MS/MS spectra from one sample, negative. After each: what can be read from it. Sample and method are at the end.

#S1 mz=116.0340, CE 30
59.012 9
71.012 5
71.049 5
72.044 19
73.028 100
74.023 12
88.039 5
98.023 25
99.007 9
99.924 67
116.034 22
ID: Best ion formula, uncertain: C4H6NO3-. Possibly formed in the source. Estimated probability 0.70. The spectrum may be mixed. RT = 9.2 min.
Fragment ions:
59.012 C2H3O2- loss of C2H3NO
71.012 C3H3O2- loss of CH3NO
72.044 C3H6NO- loss of CO2
73.028 C3H5O2- loss of HNCO
74.023 C2H4NO2- loss of C2H2O
88.039 C3H6NO2- loss of CO
98.023 C4H4NO2- loss of H2O
99.007 C4H3O3- loss of NH3
116.034 precursor

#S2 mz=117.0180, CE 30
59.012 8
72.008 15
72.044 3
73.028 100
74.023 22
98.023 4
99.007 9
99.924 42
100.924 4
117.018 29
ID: Neutral losses: CO2 to 73.028. Small ions: 73.028 C3H5O2-, 72.008 C2H2NO2-, 59.012 C2H3O2-. The spectrum may be mixed. RT = 9.2 min

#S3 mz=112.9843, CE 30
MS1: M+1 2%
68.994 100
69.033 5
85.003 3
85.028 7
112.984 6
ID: [M-H]- of C2HF3O2, probably Trifluoroacetic acid, O=C(O)C(F)(F)F. Class: Carboxylic acids and derivatives. Estimated probability 0.82. RT = 9.2 min.
Fragment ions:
68.994 CF3- loss of CO2
112.984 precursor
Candidates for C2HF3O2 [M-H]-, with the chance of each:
Trifluoroacetic acid, O=C(O)C(F)(F)F, p=0.82
other, p=0.18

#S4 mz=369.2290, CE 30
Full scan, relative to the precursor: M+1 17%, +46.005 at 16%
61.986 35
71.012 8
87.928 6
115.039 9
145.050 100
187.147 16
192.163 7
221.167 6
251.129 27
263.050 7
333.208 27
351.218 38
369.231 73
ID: Neutral losses: H2O to 351.218, 2 H2O to 333.208. Small ions: 71.012 C3H3O2-. RT = 9.2 min

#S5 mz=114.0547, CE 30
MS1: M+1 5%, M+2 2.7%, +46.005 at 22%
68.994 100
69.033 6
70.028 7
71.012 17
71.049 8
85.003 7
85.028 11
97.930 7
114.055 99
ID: Likely formula C5H9NO2 ([M-H]-, ion C5H8NO2-). RT = 9.2 min

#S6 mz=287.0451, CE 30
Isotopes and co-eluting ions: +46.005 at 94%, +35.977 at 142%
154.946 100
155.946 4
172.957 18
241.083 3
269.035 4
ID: Reads as inorganic or metal-containing ion. Estimated probability 0.80. RT = 9.2 min

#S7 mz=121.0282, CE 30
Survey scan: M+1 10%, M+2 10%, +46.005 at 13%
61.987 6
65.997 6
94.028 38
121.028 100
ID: Best ion formula, uncertain: C7H5O2-. RT = 9.2 min

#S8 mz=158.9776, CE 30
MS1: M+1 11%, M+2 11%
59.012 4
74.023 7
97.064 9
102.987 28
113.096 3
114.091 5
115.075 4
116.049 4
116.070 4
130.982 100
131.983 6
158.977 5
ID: Reads as magnesium adduct ion (MgC3H3O6-). This scan alone may not settle the call. Estimated probability 0.84. RT = 9.2 min

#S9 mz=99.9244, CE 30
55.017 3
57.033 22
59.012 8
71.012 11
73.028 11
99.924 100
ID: Unknown. RT = 9.2 min

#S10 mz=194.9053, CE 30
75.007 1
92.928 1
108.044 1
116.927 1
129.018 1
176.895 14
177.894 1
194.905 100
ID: Reads as inorganic or metal-containing ion. Estimated probability 0.80. RT = 9.2 min

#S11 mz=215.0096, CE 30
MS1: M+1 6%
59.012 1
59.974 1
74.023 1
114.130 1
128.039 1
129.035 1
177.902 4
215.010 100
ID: Reads as inorganic or metal-containing ion. This scan alone may not settle the call. Estimated probability 0.78. RT = 9.2 min

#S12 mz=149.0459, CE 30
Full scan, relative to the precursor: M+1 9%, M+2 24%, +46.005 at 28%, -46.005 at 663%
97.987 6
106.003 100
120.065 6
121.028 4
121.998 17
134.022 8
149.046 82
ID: Best ion formula, uncertain: C6H5N4O-. Estimated probability 0.64. RT = 9.2 min.
Fragment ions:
106.003 C4N3O- loss of C2H5N
149.046 precursor

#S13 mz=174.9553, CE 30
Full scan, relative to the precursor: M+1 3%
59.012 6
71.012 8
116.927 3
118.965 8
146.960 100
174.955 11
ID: Reads as inorganic or metal-containing ion. Estimated probability 0.80. RT = 9.2 min

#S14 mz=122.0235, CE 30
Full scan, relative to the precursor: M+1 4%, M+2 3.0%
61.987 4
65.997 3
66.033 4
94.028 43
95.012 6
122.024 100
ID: Likely formula C6H5NO2 ([M-H]-, ion C6H4NO2-). Estimated probability 0.89. RT = 9.2 min.
Fragment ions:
65.997 C3NO- loss of C3H4O
66.033 C4H4N- loss of C2O2
94.028 C5H4NO- loss of CO
95.012 C5H3O2- loss of HCN
122.024 precursor

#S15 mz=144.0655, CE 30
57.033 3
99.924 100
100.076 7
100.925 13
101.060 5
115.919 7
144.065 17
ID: The ion is C6H10NO3-. Some main peaks are unassigned, so the spectrum may be mixed. The spectrum may be mixed. RT = 9.2 min

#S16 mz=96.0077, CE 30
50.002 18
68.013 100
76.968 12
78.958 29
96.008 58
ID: Best ion formula, uncertain: C4H2NO2-. This spectrum alone may not be enough to confirm it. Estimated probability 0.58. RT = 9.2 min.
Fragment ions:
50.002 C3N- loss of CH2O2
68.013 C3H2NO- loss of CO
96.008 precursor

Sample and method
Species: Mus musculus
Mass spectrometer: Thermo Q Exactive Orbitrap
Strain: C57BL/6
Material: kidney
Method: negative mode
Treatment: sham surgery
Time: day 21 after surgery
Title: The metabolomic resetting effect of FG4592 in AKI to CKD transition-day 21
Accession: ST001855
